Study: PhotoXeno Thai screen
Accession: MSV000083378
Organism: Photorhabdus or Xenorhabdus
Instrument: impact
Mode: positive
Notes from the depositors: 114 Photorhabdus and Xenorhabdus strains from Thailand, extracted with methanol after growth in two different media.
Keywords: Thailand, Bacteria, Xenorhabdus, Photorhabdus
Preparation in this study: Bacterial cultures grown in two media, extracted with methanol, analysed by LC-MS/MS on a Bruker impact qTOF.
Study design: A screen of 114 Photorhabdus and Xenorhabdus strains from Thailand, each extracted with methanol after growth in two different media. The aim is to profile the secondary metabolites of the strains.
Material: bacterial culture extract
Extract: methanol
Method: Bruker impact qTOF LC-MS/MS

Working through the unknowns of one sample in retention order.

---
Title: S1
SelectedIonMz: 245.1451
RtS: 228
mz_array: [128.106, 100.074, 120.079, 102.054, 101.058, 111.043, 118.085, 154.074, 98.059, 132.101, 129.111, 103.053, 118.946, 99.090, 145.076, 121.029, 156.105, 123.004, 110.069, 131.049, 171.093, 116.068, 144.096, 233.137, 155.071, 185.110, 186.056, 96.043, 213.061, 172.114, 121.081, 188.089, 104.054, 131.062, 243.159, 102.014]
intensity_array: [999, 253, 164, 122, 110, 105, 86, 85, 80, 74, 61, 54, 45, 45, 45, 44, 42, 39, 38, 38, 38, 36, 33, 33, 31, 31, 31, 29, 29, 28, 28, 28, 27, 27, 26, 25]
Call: Best ion formula, uncertain: C11H21N2O4+. This scan alone may not settle the call. (p = 0.61).
Peak formulas, by exact mass: 98.059 = C5H8NO+ | 99.090 = C5H11N2+ | 100.074 = C5H10NO+ | 101.058 = C5H9O2+ | 102.054 = C4H8NO2+ | 103.053 = C8H7+ | 111.043 = C6H7O2+ | 118.085 = C5H12NO2+ | 120.079 = C8H10N+ | 121.029 = C7H5O2+ | 128.106 = C7H14NO+ | 132.101 = C6H14NO2+ | 145.076 = C9H9N2+

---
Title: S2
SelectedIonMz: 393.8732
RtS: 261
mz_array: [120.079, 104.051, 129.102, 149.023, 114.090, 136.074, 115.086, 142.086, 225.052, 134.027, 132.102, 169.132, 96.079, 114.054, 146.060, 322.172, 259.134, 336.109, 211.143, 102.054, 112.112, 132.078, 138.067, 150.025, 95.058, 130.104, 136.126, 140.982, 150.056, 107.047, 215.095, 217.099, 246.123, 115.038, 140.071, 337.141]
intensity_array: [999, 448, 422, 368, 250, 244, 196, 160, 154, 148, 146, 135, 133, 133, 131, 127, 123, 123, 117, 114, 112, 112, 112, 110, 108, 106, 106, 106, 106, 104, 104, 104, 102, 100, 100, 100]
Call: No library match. Formula: undetermined. Fragments with one fitting formula: 115.086 C5H11N2O+, 112.112 C7H14N+, 102.054 C4H8NO2+.

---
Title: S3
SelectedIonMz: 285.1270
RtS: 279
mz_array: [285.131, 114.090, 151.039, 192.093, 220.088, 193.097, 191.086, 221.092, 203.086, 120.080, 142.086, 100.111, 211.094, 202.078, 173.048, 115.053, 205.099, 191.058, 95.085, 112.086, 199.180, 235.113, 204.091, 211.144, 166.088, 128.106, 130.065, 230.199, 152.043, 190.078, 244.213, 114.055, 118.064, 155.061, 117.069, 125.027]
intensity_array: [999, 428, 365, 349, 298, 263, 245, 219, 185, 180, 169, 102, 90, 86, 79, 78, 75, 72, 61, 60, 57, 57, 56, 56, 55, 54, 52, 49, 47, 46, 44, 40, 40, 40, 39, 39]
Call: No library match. Formula: undetermined. Fragments with one fitting formula: 100.111 C6H14N+.
